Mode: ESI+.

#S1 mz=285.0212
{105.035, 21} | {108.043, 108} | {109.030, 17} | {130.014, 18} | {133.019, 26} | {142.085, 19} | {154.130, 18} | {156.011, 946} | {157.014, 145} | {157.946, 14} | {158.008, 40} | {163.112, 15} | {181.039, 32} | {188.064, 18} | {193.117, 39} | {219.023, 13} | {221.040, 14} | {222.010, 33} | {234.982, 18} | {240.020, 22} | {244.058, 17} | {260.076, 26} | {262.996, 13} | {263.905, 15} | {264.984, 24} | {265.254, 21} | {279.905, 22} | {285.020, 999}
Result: [M+H]+ of C10H9ClN4O2S, probably Sulfachloropyridazine, Nc1ccc(S(=O)(=O)Nc2ccc(Cl)nn2)cc1. Confidence 0.77. RT = 2.3 min.
Ranked candidates for C10H9ClN4O2S [M+H]+: Sulfachloropyridazine, Nc1ccc(S(=O)(=O)Nc2ccc(Cl)nn2)cc1 0.77; Sulfaclozine, Nc1ccc(S(=O)(=O)Nc2cncc(Cl)n2)cc1 0.11; other 0.12
Peaks: 285.020: C10H10ClN4O2S+ precursor; 156.011: C6H6NO2S+; 108.043: C6H6NO+

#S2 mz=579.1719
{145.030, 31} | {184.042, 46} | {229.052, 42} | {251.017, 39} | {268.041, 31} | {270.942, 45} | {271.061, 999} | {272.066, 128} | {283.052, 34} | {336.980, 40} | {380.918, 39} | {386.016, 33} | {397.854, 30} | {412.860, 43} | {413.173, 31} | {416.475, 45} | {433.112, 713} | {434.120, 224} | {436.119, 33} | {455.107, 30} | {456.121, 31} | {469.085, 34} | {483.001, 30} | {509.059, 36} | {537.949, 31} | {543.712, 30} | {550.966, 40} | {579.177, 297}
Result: Tentatively Isorhoifolin, CC1OC(OCC2OC(Oc3cc(O)c4c(=O)cc(-c5ccc(O)cc5)oc4c3)C(O)C(O)C2O)C(O)C(O)C1O or a related isomer (C27H30O14, [M+H]+). Confidence 0.65. RT = 2.7 min.
Ranked candidates for C27H30O14 [M+H]+: Isorhoifolin, CC1OC(OCC2OC(Oc3cc(O)c4c(=O)cc(-c5ccc(O)cc5)oc4c3)C(O)C(O)C2O)C(O)C(O)C1O 0.65; other 0.35
Peaks: 433.112: C21H21O10+; 271.061: C15H11O5+

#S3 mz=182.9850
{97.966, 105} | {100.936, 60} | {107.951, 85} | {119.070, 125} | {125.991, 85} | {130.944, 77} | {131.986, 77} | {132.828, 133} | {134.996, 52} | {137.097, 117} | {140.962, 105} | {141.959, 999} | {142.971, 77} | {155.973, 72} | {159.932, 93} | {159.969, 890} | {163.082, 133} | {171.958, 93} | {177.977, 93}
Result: Reads as inorganic or metal-containing ion. A better scan would help confirm this. Confidence 0.76. RT = 2.7 min

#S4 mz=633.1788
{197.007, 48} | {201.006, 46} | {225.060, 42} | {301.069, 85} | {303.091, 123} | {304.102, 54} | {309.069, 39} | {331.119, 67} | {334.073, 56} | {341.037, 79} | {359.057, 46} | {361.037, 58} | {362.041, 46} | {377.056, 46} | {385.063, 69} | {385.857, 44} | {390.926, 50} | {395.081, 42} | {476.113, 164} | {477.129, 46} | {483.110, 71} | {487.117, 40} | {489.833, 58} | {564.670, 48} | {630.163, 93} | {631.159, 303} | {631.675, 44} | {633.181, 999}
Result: Best ion formula, uncertain: C28H34NaO15+. Confidence 0.80. RT = 2.8 min.
Peaks: 633.181: C28H34NaO15+ precursor; 487.117: C22H24NaO11+; 385.063: C12H17O14+; 331.119: C18H19O6+; 303.091: C9H19O11+; 225.060: C7H13O8+; 197.007: C8H5O6+

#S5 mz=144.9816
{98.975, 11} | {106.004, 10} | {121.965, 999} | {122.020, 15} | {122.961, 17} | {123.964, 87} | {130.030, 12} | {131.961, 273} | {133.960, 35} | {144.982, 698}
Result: Reads as inorganic or metal-containing ion. Confidence 0.80. RT = 3.0 min

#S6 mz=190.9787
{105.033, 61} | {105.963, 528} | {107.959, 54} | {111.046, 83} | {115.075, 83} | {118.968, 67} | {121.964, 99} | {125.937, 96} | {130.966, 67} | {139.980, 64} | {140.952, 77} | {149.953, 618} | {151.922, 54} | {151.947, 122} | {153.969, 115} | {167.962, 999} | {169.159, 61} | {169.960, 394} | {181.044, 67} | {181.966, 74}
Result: Reads as inorganic or metal-containing ion. Confidence 0.80. RT = 3.2 min

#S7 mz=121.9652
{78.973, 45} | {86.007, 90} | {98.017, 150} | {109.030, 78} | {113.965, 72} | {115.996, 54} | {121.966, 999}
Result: Reads as inorganic or metal-containing ion. A better scan would help confirm this. Confidence 0.72. RT = 3.4 min

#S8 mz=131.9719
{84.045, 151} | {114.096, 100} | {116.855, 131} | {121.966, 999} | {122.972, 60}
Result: Reads as inorganic or metal-containing ion. A better scan would help confirm this. Confidence 0.75. RT = 3.4 min

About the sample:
Source: Citrus sinensis
MS platform: maXis 4G
Preparation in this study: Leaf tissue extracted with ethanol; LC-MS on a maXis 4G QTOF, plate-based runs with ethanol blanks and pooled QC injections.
Material: leaf
Extract: ethanol
Strain: Valencia orange
Data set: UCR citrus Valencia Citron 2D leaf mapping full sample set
